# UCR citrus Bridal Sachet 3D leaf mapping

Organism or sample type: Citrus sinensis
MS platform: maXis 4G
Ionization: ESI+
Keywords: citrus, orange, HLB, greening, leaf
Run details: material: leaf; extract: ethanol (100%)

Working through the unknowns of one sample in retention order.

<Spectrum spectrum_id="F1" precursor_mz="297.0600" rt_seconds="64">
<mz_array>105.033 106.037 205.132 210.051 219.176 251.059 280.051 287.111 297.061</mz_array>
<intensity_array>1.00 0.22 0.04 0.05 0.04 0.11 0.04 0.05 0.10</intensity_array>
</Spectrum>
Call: C13H13O8+; most likely C13H12O8 as [M+H]+. No structure assigned. This scan alone may not settle the call.
Chance of each structure for C13H12O8 [M+H]+: 2-(2-benzoyloxy-2-oxoethyl)-2-hydroxybutanedioic acid, O=C(O)CC(O)(CC(=O)OC(=O)c1ccccc1)C(=O)O 0.08 | 2-benzoyloxypropane-1,2,3-tricarboxylic acid, O=C(O)CC(CC(=O)O)(OC(=O)c1ccccc1)C(=O)O 0.05 | none of these 0.87
Annotated peaks: m/z 105.033 C7H5O+ | m/z 297.061 precursor

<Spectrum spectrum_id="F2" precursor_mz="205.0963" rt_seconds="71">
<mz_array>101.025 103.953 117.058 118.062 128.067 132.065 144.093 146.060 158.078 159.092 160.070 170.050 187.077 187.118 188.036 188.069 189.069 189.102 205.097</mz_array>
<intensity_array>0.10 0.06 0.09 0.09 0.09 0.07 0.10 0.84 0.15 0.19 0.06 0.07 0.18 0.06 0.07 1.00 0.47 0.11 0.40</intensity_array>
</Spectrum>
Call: Likely Tryptophan, NC(Cc1c[nH]c2ccccc12)C(=O)O (C11H12N2O2, [M+H]+). Likely class: Indoles and derivatives.
Chance of each structure for C11H12N2O2 [M+H]+: Tryptophan, NC(Cc1c[nH]c2ccccc12)C(=O)O 0.79 | none of these 0.21
Annotated peaks: m/z 146.060 C9H8NO+ | m/z 159.092 C10H11N2+ tryptophan immonium | m/z 188.069 C11H10NO2+ | m/z 205.097 precursor

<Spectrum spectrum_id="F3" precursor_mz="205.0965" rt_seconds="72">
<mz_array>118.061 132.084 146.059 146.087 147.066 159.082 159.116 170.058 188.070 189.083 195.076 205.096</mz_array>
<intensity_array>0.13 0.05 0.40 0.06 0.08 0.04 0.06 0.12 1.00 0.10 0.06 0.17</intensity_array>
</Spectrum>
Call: Tentatively 2-(1H-indol-3-ylmethylamino)acetic acid, O=C(O)CNCc1c[nH]c2ccccc12 or a related isomer (C11H12N2O2, [M+H]+). This scan alone may not settle the call.
Chance of each structure for C11H12N2O2 [M+H]+: 2-(1H-indol-3-ylmethylamino)acetic acid, O=C(O)CNCc1c[nH]c2ccccc12 0.39 | Tryptophan, NC(Cc1c[nH]c2ccccc12)C(=O)O 0.08 | none of these 0.53
Annotated peaks: m/z 146.059 C9H8NO+ | m/z 170.058 C11H8NO+ | m/z 188.070 C11H10NO2+ | m/z 205.096 precursor
